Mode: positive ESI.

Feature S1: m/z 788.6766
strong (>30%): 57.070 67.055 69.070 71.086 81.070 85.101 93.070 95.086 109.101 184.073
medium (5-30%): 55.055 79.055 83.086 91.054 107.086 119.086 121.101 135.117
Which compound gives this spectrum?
Small ions: 135.117 C10H15+, 121.101 C9H13+, 119.086 C9H11+, 109.101 C8H13+, 107.086 C8H11+, 95.086 C7H11+, 93.070 C7H9+, 91.054 C7H7+, 85.101 C6H13+, 83.086 C6H11+, 81.070 C6H9+, 79.055 C6H7+, 71.086 C5H11+, 69.070 C5H9+, 67.055 C5H7+. Often a marker: 91.054 (benzyl or tropylium); isomers are possible. Retention 433 s.

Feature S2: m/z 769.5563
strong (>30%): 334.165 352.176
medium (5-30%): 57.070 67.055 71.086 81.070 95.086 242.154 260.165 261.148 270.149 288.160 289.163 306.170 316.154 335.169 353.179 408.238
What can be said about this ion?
Small ions: 95.086 C7H11+, 81.070 C6H9+, 71.086 C5H11+, 67.055 C5H7+, 57.070 C4H9+. Retention 433 s.

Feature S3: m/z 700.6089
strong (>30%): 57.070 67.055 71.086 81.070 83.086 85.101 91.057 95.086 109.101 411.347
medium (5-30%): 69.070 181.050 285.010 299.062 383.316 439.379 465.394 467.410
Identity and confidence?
Best ion formula, uncertain: C41H82NO7+. Retention 433 s.
Peaks:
467.410: C29H55O4+
439.379: C27H51O4+
411.347: C25H47O4+
383.316: C23H43O4+
181.050: C9H9O4+
109.101: C8H13+
95.086: C7H11+
85.101: C6H13+
83.086: C6H11+
81.070: C6H9+
71.086: C5H11+
69.070: C5H9+
67.055: C5H7+
57.070: C4H9+

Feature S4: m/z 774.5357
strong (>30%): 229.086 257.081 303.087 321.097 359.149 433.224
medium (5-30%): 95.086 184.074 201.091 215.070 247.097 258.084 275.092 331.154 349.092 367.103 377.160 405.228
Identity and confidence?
Small ions: 95.086 C7H11+. Retention 434 s.

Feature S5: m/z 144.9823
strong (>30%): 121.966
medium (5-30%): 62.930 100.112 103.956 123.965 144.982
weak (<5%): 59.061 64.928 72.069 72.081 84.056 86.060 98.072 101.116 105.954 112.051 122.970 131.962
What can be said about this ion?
Reads as inorganic or metal-containing ion. Estimated probability 0.80. Retention 435 s.

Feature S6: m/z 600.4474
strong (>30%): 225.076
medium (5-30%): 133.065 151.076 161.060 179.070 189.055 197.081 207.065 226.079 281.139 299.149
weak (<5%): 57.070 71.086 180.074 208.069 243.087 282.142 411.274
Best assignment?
C33H62NO8+; most likely C33H58O8 as [M+NH4]+. No structure assigned. Likely class: Carboxylic acids and derivatives. Estimated probability 0.82. Retention 436 s.
Peaks:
299.149: C15H23O6+
281.139: C15H21O5+
225.076: C11H13O5+
207.065: C11H11O4+
197.081: C10H13O4+
189.055: C11H9O3+
179.070: C10H11O3+
161.060: C10H9O2+
151.076: C9H11O2+
133.065: C9H9O+

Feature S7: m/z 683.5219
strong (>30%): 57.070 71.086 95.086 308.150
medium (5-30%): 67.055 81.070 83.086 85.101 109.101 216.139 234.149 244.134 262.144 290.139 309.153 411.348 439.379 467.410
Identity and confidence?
Best ion formula, uncertain: C38H71N2O8+. Estimated probability 0.59. Retention 437 s.
Peaks:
467.410: C29H55O4+
439.379: C27H51O4+
411.348: C25H47O4+
308.150: C16H22NO5+
290.139: C16H20NO4+
262.144: C15H20NO3+
244.134: C15H18NO2+
234.149: C14H20NO2+
216.139: C14H18NO+
109.101: C8H13+
95.086: C7H11+
85.101: C6H13+
83.086: C6H11+
81.070: C6H9+
71.086: C5H11+
67.055: C5H7+
57.070: C4H9+

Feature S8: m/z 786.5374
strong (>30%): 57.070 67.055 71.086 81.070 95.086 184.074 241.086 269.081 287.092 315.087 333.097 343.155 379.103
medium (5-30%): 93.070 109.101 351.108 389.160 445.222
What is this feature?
Small ions: 109.101 C8H13+, 95.086 C7H11+, 93.070 C7H9+, 81.070 C6H9+, 71.086 C5H11+, 67.055 C5H7+. Retention 438 s.

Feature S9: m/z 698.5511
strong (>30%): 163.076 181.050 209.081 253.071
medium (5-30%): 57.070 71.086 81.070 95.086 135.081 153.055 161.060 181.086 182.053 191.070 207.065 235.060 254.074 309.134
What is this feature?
Small ions: 153.055 C8H9O3+, 135.081 C9H11O+, 95.086 C7H11+, 81.070 C6H9+, 71.086 C5H11+. Retention 438 s.

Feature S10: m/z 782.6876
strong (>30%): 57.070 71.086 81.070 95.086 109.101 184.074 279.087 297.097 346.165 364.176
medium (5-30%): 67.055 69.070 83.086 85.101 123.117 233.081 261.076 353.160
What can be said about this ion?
Small ions: 123.117 C9H15+, 109.101 C8H13+, 95.086 C7H11+, 85.101 C6H13+, 83.086 C6H11+, 81.070 C6H9+, 71.086 C5H11+, 69.070 C5H9+, 67.055 C5H7+. Retention 438 s.

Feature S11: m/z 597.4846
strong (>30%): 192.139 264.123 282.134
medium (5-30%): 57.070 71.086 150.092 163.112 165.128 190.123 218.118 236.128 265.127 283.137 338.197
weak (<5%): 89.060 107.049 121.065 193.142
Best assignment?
Small ions: 165.128 C11H17O+, 163.112 C11H15O+, 150.092 C9H12NO+, 71.086 C5H11+. Retention 439 s.

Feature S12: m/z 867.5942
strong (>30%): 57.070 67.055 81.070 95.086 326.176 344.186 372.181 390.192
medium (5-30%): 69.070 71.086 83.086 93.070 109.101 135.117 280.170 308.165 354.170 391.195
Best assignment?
Small ions: 135.117 C10H15+, 109.101 C8H13+, 95.086 C7H11+, 93.070 C7H9+, 83.086 C6H11+, 81.070 C6H9+, 71.086 C5H11+, 69.070 C5H9+, 67.055 C5H7+. Retention 439 s.

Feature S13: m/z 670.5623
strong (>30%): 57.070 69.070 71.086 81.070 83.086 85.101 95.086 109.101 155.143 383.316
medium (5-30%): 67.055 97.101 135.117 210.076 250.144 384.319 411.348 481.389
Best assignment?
Best ion formula, uncertain: C39H76NO7+. Estimated probability 0.86. Retention 439 s.
Peaks:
481.389: C29H53O5+
411.348: C25H47O4+
383.316: C23H43O4+
250.144: C14H20NO3+
210.076: C10H12NO4+
155.143: C10H19O+
135.117: C10H15+
109.101: C8H13+
97.101: C7H13+
95.086: C7H11+
85.101: C6H13+
83.086: C6H11+
81.070: C6H9+
71.086: C5H11+
69.070: C5H9+
67.055: C5H7+
57.070: C4H9+

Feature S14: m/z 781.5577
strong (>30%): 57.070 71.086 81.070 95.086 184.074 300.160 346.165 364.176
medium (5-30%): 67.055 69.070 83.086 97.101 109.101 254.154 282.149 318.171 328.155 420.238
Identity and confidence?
Small ions: 109.101 C8H13+, 97.101 C7H13+, 95.086 C7H11+, 83.086 C6H11+, 81.070 C6H9+, 71.086 C5H11+, 69.070 C5H9+, 67.055 C5H7+. Retention 440 s.

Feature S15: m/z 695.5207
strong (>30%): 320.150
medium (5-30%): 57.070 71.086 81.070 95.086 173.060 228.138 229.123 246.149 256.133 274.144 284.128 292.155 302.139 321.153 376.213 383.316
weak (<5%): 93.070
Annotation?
Candidate ion formulas, none certain: C39H71N2O8+, score 0.22. Small ions: 95.086 C7H11+, 81.070 C6H9+, 71.086 C5H11+. Retention 441 s.

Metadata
Species: Mus musculus
MS platform: Q Exactive
Study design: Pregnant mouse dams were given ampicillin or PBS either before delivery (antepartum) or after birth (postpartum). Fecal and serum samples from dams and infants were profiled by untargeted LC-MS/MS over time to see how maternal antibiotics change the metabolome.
Sample metadata: method: C18 positive mode DDA Q Exactive
Dataset: Maternal Infant Mouse Antibiotics
Keywords: antibiotics, milk
MassIVE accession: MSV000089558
